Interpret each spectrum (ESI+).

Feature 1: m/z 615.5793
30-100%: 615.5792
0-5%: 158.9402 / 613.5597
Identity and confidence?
Likely inorganic or metal-containing ion. This scan alone may not settle the call. Confidence 0.78. Retention 545 s.

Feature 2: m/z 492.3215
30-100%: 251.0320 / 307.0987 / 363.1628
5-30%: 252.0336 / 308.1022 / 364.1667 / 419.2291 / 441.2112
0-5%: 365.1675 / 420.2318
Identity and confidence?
Tentative composition C26H38N9O+. This ion alone may not settle the call. Some main peaks are unassigned, so the spectrum may be mixed. Retention 340 s.

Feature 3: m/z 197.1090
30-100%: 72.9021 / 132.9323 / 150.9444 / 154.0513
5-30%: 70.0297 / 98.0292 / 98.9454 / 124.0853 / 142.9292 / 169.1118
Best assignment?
Likely inorganic or metal-containing ion. This scan alone may not settle the call. Confidence 0.74. Retention 588 s.

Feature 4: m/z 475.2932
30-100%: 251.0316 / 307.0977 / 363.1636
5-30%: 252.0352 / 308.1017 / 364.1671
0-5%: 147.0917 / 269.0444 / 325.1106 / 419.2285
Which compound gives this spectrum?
Tentative composition C26H35N8O+. This ion alone may not settle the call. Some main peaks are unassigned, so the spectrum may be mixed. Retention 341 s.

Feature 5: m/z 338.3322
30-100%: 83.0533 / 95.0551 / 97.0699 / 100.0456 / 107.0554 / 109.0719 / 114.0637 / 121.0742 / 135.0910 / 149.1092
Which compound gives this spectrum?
No confident formula. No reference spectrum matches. Retention 406 s.

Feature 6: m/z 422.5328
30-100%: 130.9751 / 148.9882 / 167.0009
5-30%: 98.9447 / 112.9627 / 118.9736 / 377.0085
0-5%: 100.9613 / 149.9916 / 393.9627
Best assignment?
Likely inorganic or metal-containing ion. Confidence 0.80. Retention 581 s.

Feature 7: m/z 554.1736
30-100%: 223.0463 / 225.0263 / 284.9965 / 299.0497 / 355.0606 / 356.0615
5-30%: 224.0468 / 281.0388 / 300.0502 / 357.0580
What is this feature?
Tentative composition C26H29ClN7O3S+. This ion alone may not settle the call. Confidence 0.60. Retention 371 s.
Fragment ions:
355.0606 C15H11N6O3S+

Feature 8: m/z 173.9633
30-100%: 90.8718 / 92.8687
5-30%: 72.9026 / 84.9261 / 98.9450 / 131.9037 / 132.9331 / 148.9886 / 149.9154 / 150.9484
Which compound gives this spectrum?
Likely inorganic or metal-containing ion. Confidence 0.80. Retention 572 s.

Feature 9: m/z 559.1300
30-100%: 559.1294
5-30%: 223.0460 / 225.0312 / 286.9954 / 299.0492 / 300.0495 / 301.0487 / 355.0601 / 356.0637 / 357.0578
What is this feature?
Tentative composition C26H25ClN6NaO3S+. This scan alone may not settle the call. Confidence 0.69. Retention 371 s.
Possible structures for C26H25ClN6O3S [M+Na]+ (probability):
N#CCCN(C1CCCC1)S(=O)(=O)c1ccc(Nc2ncc3c(n2)-c2ccc(Cl)cc2NC(=O)C3)cc1 0.08
[C-]#[N+]CCN(C1CCCC1)S(=O)(=O)c1ccc(Nc2ncc3c(n2)-c2ccc(Cl)cc2NC(=O)C3)cc1 0.03
none of these 0.89
Fragment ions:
559.1294 C26H25ClN6NaO3S+ precursor
223.0460 C6H9ClN6Na+

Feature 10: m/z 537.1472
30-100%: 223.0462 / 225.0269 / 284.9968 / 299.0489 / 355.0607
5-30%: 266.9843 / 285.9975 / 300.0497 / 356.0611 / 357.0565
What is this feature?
Tentative composition C26H26ClN6O3S+. This ion alone may not settle the call. Confidence 0.57. Retention 373 s.
Fragment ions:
355.0607 C15H11N6O3S+

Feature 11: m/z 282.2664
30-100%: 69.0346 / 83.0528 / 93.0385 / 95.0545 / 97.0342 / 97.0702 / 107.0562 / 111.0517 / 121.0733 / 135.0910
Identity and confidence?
No confident formula. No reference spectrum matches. Retention 357 s.

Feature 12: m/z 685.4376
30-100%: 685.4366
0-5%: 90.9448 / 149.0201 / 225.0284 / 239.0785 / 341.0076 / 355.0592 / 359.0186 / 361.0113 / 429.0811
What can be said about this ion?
Tentative composition C42H63NaO4P+. This ion alone may not settle the call. Retention 531 s.

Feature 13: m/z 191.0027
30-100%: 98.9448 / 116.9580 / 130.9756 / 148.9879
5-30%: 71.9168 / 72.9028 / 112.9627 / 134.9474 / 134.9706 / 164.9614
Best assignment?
Likely inorganic or metal-containing ion. Confidence 0.80. Retention 578 s.

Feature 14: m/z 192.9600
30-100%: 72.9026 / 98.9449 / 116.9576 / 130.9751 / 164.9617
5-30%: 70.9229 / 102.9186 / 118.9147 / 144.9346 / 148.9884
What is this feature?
Likely inorganic or metal-containing ion. Confidence 0.80. Retention 570 s.

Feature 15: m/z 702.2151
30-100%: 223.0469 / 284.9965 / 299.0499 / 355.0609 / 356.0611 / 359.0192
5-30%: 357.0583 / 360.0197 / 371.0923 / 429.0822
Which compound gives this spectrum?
Candidate ion formulas, none certain: C30H35F3N3O13+, score 0.85; C32H36N3O15+, score 0.13. Top candidate: [M+H]+ of C30H34F3N3O13. Assuming C30H35F3N3O13+: fragment formulas: 284.9965 C7H4F3N2O7+, 223.0469 C11H6F3N2+. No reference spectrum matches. Retention 412 s.

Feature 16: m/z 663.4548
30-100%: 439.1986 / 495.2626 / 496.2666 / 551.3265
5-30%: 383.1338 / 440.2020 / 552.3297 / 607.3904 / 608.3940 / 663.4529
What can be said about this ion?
The ion is C42H64O4P+. This scan alone may not settle the call. Retention 501 s.

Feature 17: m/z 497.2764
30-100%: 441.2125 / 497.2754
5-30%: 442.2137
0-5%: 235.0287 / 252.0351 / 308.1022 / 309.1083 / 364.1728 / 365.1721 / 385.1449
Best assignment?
Tentative composition C26H34N8NaO+. This scan alone may not settle the call. Confidence 0.78. Retention 340 s.
Fragment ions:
497.2754 C26H34N8NaO+ precursor
441.2125 C22H26N8NaO+ loss of C4H8

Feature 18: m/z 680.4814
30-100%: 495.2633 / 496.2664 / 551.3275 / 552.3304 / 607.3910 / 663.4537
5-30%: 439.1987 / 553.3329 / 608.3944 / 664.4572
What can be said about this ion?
[M+NH4]+ of C42H63O4P; probably Tris(2,4-di-tert-butylphenyl)phosphate, CC(C)(C)c1ccc(OP(=O)(Oc2ccc(C(C)(C)C)cc2C(C)(C)C)Oc2ccc(C(C)(C)C)cc2C(C)(C)C)c(C(C)(C)C)c1 or a near isomer. Retention 498 s.

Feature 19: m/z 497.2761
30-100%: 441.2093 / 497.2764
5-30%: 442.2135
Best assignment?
Tentative composition C26H34N8NaO+. This scan alone may not settle the call. Retention 345 s.

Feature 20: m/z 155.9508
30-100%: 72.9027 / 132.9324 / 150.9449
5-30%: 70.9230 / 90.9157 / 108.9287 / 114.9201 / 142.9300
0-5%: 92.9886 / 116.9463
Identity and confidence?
Likely inorganic or metal-containing ion. Confidence 0.80. Retention 568 s.

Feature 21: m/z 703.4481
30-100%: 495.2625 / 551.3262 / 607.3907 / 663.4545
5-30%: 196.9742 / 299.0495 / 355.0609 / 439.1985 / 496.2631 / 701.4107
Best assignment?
Tentative composition C42H65NaO5P+. Confidence 0.87. Retention 511 s.
Fragment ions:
663.4545 C42H64O4P+ loss of HNaO
551.3262 C32H49NaO4P+
495.2625 C28H41NaO4P+

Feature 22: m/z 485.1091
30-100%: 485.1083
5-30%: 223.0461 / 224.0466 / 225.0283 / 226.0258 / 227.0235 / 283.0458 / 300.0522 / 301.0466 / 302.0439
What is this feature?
Likely siloxane background ion. This scan alone may not settle the call. Confidence 0.93. Retention 346 s.

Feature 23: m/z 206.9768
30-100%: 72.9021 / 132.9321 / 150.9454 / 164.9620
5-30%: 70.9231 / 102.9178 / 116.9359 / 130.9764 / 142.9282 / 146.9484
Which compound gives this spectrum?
Likely inorganic or metal-containing ion. Confidence 0.80. Retention 579 s.

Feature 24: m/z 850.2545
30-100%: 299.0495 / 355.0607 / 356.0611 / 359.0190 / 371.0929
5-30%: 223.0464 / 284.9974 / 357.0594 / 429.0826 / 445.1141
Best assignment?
Tentative composition C42H44NO18+. This ion alone may not settle the call. Confidence 0.76. Retention 456 s.
Fragment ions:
445.1141 C22H21O10+
429.0826 C21H17O10+
357.0594 C18H13O8+

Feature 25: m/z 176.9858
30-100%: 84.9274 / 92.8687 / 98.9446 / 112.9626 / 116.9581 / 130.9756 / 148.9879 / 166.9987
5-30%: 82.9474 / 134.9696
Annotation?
Likely inorganic or metal-containing ion. Confidence 0.80. Retention 573 s.

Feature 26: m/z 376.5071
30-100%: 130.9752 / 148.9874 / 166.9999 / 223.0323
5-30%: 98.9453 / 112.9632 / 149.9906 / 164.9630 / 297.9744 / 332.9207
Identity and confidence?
Likely inorganic or metal-containing ion. This scan alone may not settle the call. Confidence 0.78. Retention 574 s.

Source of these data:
MS platform: impact HD
Run type: pooled QC
Study: Human Skin Microbiome Isolates
MassIVE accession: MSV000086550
